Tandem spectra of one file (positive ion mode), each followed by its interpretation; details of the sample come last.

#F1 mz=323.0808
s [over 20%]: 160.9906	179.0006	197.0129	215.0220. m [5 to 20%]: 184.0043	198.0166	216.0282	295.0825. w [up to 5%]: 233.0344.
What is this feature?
Likely metal adduct ion. Eluted at 304 s.

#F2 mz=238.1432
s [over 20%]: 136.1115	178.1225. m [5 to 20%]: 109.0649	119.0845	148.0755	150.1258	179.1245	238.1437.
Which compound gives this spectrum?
Likely formula C13H19NO3 ([M+H]+, ion C13H20NO3+). Eluted at 326 s.
Peak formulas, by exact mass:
109.0649: C7H9O+
119.0845: C9H11+
136.1115: C9H14N+
148.0755: C9H10NO+ (C4H10O2 lost)
150.1258: C10H16N+ (C3H4O3 lost)
178.1225: C11H16NO+ (C2H4O2 lost)
238.1437: C13H20NO3+ precursor

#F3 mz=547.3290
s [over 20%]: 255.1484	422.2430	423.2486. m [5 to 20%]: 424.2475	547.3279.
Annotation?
Likely formula C32H42N4O4 ([M+H]+, ion C32H43N4O4+). Eluted at 339 s.
Peak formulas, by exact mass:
255.1484: C16H19N2O+
547.3279: C32H43N4O4+ precursor

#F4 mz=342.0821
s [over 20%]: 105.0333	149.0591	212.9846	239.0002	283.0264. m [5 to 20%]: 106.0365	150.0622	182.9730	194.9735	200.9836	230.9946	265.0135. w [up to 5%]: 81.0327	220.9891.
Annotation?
Likely calcium adduct ion: CaC17H19N2OCl+. Eluted at 389 s.

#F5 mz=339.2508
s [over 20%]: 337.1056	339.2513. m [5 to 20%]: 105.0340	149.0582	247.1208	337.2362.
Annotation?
Tentative composition C18H36NaO4+. Another ion of the same compound would help confirm this. Much of the strong signal is not assigned to this ion. Eluted at 393 s.

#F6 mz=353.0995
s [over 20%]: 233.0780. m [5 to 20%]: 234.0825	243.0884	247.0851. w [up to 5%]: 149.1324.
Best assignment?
Tentative composition C18H18NaO6+. A better scan would help confirm this. Eluted at 400 s.
Peak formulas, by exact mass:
243.0884: C11H15O6+

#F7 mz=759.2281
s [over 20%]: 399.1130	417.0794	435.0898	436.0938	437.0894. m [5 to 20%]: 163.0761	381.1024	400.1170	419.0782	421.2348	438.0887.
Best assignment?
Ranked ion formulas (unconfirmed): C32H43N2O17S+ (score 0.09, explains 100%). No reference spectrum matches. Eluted at 435 s.

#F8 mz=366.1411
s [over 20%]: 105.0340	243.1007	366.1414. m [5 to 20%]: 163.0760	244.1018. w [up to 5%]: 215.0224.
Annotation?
No formula scored well. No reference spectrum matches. Eluted at 436 s.

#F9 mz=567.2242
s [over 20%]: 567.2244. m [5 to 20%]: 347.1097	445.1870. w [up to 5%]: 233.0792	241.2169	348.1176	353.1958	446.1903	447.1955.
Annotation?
Likely formula C29H36O10 ([M+Na]+, ion C29H36NaO10+). A better scan would help confirm this. Eluted at 449 s.
Peak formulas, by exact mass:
241.2169: C15H29O2+
567.2244: C29H36NaO10+ precursor

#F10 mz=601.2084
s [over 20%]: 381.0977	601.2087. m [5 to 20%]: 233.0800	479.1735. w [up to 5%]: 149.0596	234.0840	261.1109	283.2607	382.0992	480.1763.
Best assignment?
Tentative composition C32H34NaO10+. Another ion of the same compound would help confirm this. Eluted at 459 s.
Peak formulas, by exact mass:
149.0596: C9H9O2+
479.1735: C27H27O8+
601.2087: C32H34NaO10+ precursor

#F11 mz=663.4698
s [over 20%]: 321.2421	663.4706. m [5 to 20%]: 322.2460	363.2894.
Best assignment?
Likely formula C33H68O11 ([M+Na]+, ion C33H68NaO11+). Another ion of the same compound would help confirm this. Eluted at 470 s.

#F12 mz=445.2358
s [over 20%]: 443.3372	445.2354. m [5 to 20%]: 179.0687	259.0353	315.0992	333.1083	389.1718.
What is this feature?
Tentative composition C20H39NaO7P+. Much of the strong signal is not assigned to this ion. Eluted at 476 s.

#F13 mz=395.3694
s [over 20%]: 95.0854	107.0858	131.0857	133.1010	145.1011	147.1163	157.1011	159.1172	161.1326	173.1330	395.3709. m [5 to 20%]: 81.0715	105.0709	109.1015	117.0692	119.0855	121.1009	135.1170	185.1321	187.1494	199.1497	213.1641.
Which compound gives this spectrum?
Tentative composition C29H47+. Likely class: Steroids and steroid derivatives. Eluted at 501 s.
Peak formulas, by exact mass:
81.0715: C6H9+
95.0854: C7H11+
105.0709: C8H9+
107.0858: C8H11+
109.1015: C8H13+
117.0692: C9H9+
119.0855: C9H11+
121.1009: C9H13+
131.0857: C10H11+
133.1010: C10H13+
135.1170: C10H15+
145.1011: C11H13+
147.1163: C11H15+
157.1011: C12H13+
159.1172: C12H15+
161.1326: C12H17+
173.1330: C13H17+
185.1321: C14H17+
187.1494: C14H19+
199.1497: C15H19+
213.1641: C16H21+
395.3709: C29H47+ precursor
Structure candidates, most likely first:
Ikshusterol, CCC(CCC(C)C1CCC2C3C(O)C=C4CC(O)CCC4(C)C3CCC12C)C(C)C as [M+H-2H2O]+ (19%)
Stigmast-4-ene-3,6-diol, CCC(CCC(C)C1CCC2C3CC(O)C4=CC(O)CCC4(C)C3CCC12C)C(C)C as [M+H-2H2O]+ (4%)
CCC(CCC(C)C1CCC2C3C=CC4=CC=CCC4(C)C3CCC12C)C(C)C as [M+H]+ (4%)
other (73%)

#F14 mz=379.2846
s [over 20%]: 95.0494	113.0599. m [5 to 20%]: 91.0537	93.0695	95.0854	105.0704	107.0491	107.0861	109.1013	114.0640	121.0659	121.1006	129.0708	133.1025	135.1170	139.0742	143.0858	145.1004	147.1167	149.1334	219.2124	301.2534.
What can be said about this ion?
Likely formula C23H38O4 ([M+H]+, ion C23H39O4+). Eluted at 502 s.
Peak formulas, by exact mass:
91.0537: C7H7+
93.0695: C7H9+
95.0494: C6H7O+
95.0854: C7H11+
105.0704: C8H9+
107.0491: C7H7O+
107.0861: C8H11+
109.1013: C8H13+
113.0599: C6H9O2+
121.0659: C8H9O+
121.1006: C9H13+
129.0708: C10H9+
133.1025: C10H13+
135.1170: C10H15+
139.0742: C8H11O2+
143.0858: C11H11+
145.1004: C11H13+
147.1167: C11H15+
149.1334: C11H17+
219.2124: C16H27+
301.2534: C21H33O+ (C2H6O3 lost)
Structure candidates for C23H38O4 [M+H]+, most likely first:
Persenone A, CCCCCC=CCC=CCCCCCC=CC(=O)CC(O)COC(C)=O (49%)
other (51%)

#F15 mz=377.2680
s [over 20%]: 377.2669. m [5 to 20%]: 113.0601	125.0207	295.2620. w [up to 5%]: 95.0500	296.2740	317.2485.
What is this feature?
Tentative composition C21H38NaO4+. Eluted at 521 s.
Peak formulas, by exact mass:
95.0500: C6H7O+
113.0601: C6H9O2+
125.0207: C4H6NaO3+
377.2669: C21H38NaO4+ precursor
Structure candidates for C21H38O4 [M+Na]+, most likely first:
CCCCCCC=CCCCCCCCC(=O)CC(O)COC(C)=O (in silico) (13%)
other (87%)

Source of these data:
Source: Homo sapiens
Acquired on: maXis
Preparation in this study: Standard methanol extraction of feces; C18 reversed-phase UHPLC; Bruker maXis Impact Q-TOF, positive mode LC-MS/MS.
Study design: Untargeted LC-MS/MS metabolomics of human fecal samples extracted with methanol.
Material: feces
Method: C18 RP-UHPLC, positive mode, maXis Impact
Extract: methanol
Data set: DDW fecal samples
Tags: human, fecal
MassIVE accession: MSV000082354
